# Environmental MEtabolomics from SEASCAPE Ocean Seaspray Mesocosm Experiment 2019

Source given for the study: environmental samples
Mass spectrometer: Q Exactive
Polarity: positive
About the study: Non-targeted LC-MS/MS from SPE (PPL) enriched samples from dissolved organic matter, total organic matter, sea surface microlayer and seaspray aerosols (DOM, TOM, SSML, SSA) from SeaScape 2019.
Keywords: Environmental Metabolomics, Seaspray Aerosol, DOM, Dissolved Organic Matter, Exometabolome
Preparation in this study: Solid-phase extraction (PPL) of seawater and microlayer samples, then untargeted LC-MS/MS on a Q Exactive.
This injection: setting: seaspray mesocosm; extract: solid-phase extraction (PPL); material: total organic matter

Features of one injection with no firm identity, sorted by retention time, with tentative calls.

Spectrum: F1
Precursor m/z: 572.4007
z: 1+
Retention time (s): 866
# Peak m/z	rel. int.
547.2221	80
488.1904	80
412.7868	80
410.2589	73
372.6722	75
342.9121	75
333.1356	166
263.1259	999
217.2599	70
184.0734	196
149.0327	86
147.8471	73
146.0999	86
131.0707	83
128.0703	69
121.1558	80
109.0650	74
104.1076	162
Composition C27H58NO11+; not identified further. A better scan would help confirm this.

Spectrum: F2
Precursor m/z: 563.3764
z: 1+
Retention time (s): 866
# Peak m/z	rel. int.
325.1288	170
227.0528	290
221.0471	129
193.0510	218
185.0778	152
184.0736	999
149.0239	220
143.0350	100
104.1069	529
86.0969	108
Low-mass fragments fit 104.1069 C5H14NO+, 86.0969 C5H12N+.

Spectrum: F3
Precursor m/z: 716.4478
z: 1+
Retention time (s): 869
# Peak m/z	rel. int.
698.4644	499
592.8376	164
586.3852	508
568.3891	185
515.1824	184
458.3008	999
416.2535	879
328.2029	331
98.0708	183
Formula candidates: C39H62N3O9+, score 0.28.
